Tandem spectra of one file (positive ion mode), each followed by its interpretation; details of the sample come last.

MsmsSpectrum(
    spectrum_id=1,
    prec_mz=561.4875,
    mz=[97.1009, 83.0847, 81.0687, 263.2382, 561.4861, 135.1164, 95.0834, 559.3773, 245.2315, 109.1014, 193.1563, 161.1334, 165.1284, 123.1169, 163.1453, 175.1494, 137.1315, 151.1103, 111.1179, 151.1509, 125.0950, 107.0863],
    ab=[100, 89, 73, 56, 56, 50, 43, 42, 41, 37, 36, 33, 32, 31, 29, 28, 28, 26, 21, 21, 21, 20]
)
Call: Composition C36H65O4+; not identified further. This scan alone may not settle the call. RT 412 s.

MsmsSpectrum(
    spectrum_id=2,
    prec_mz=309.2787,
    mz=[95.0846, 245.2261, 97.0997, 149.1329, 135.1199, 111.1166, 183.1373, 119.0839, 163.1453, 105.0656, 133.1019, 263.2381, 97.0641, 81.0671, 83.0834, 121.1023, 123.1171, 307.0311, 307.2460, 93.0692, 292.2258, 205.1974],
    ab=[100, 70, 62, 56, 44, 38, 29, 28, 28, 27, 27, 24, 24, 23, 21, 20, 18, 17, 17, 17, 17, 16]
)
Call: Composition C20H37O2+; not identified further. RT 409 s.

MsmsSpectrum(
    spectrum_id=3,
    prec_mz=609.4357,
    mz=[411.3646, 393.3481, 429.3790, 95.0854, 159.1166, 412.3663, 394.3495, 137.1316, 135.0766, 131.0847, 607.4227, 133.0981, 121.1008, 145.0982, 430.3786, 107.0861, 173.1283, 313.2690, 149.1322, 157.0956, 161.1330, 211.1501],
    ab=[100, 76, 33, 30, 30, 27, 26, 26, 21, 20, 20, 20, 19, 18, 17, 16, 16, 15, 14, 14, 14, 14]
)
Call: Composition C35H61O8+; not identified further. This scan alone may not settle the call. RT 418 s.

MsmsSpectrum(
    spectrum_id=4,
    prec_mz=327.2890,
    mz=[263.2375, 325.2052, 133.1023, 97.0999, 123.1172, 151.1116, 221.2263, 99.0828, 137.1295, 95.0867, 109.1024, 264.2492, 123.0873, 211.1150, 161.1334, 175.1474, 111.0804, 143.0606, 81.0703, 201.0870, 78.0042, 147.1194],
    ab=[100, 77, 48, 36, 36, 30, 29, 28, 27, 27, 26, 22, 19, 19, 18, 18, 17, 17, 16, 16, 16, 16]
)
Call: Composition C20H39O3+; not identified further. Much of the strong signal is not assigned to this ion. RT 410 s.

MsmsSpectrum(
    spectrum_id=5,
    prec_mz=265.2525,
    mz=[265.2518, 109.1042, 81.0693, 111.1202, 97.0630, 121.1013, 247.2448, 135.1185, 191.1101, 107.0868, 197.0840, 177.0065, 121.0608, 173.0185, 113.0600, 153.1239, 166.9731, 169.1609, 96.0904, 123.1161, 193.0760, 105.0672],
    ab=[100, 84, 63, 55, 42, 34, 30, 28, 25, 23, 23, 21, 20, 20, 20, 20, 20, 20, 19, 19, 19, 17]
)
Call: Composition C18H33O+; not identified further. Much of the strong signal is not assigned to this ion. RT 417 s.

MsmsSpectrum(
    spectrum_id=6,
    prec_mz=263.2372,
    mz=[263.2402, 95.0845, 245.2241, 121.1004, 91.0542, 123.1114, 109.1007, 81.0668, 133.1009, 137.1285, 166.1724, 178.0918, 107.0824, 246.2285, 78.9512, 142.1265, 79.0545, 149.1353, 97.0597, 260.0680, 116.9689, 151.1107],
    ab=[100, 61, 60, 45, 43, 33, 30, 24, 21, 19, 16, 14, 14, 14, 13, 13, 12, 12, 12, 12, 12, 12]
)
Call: Low-mass fragments fit 133.1009 C10H13+, 121.1004 C9H13+, 109.1007 C8H13+, 91.0542 C7H7+, 79.0545 C6H7+. RT 413 s.

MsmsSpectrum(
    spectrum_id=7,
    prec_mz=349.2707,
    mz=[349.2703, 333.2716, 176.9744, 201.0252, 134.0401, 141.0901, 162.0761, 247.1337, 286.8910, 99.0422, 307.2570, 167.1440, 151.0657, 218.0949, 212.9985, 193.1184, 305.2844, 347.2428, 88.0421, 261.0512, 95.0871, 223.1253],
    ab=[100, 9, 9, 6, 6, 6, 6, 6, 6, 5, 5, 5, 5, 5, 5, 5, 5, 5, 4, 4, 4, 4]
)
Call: Composition C20H38NaO3+; not identified further. Another ion of the same compound would help confirm this. RT 410 s.

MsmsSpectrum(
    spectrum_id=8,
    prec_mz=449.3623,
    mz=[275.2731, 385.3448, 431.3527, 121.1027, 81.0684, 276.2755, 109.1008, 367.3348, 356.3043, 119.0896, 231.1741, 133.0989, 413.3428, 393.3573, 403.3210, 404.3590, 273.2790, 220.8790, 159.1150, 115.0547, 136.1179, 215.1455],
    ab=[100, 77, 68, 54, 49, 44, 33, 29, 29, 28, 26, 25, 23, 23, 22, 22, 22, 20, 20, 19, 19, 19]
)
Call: Composition C28H49O4+; not identified further. RT 420 s.

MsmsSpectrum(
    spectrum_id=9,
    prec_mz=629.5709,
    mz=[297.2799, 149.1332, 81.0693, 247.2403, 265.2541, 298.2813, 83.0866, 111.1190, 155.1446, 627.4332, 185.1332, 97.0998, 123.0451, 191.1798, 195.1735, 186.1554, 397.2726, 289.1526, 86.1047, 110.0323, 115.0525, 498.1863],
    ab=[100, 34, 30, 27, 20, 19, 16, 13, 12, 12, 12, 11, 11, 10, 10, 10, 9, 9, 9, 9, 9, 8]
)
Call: Composition C38H77O6+; not identified further. This scan alone may not settle the call. RT 419 s.

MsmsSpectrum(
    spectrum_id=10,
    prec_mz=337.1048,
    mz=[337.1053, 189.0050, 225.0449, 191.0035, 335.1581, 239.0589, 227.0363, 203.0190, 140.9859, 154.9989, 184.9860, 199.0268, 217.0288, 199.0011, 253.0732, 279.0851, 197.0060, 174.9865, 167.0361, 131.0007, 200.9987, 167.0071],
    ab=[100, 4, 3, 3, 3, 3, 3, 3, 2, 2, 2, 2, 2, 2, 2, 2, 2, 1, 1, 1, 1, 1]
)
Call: Tentative composition C18H18NaO5+. This scan alone may not settle the call. RT 413 s.

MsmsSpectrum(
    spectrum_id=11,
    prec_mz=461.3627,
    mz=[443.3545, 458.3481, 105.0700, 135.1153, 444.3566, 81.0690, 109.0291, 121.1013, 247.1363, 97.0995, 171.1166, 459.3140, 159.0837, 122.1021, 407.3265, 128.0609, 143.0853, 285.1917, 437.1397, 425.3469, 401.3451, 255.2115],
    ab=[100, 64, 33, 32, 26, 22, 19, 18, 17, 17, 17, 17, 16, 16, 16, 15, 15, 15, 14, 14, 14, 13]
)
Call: Tentative composition C29H49O4+. Much of the strong signal is not assigned to this ion. RT 415 s.

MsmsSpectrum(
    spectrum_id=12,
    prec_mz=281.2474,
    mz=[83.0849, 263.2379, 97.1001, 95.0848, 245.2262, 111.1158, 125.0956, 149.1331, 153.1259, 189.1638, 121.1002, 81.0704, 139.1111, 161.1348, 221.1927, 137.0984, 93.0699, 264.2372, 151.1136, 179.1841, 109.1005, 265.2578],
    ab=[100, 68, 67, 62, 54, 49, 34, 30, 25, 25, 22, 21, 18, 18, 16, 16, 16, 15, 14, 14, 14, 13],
    label=["C6H11+", "", "C7H13+", "C7H11+", "C18H29+ (loss of 2 H2O)", "C8H15+", "C8H13O+", "C11H17+", "", "", "C9H13+", "C6H9+", "C9H15O+", "", "", "", "C7H9+", "", "", "", "C8H13+", ""]
)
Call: C18H33O2+; most likely C18H32O2 as [M+H]+. No structure assigned. RT 411 s.

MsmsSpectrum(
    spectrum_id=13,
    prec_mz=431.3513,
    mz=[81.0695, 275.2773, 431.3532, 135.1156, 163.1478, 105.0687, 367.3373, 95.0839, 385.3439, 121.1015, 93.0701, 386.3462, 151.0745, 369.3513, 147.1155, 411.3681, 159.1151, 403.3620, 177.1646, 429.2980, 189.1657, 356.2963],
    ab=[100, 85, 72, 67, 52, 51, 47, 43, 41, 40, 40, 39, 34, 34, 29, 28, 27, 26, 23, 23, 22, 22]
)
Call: Composition C28H47O3+; not identified further. RT 421 s.

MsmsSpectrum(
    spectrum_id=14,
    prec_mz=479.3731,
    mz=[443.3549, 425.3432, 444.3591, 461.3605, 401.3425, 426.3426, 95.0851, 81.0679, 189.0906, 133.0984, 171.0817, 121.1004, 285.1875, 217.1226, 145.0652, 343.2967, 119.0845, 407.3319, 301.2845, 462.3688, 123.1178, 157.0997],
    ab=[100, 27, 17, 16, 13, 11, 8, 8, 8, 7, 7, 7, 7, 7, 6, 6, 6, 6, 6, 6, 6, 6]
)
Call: Composition C29H51O5+; not identified further. This scan alone may not settle the call. RT 415 s.

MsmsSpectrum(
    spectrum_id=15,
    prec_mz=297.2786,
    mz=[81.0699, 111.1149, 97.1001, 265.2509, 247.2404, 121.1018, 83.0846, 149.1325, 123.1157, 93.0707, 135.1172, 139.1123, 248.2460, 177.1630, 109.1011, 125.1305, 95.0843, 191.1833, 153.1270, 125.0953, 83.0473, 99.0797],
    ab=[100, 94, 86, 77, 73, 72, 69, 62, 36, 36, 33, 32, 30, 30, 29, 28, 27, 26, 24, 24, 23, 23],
    label=["C6H9+", "", "C7H13+", "C18H33O+ (loss of CH4O)", "", "C9H13+", "C6H11+", "C11H17+", "C9H15+", "", "C10H15+", "C9H15O+", "", "", "C8H13+", "", "C7H11+", "", "C10H17O+", "C8H13O+", "", "C6H11O+"]
)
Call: Composition C19H37O2+; not identified further. This scan alone may not settle the call. RT 415 s.

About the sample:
Organism: Homo sapiens
MS platform: maXis
Sample: recent antibiotic use: <6 months; material: stool; extract: ethanol extraction
Project: CMI - UVA Fecal Metabolomics 10.11.2018
Tags: CMI, GNPS, Fecal, Metabolomics
MassIVE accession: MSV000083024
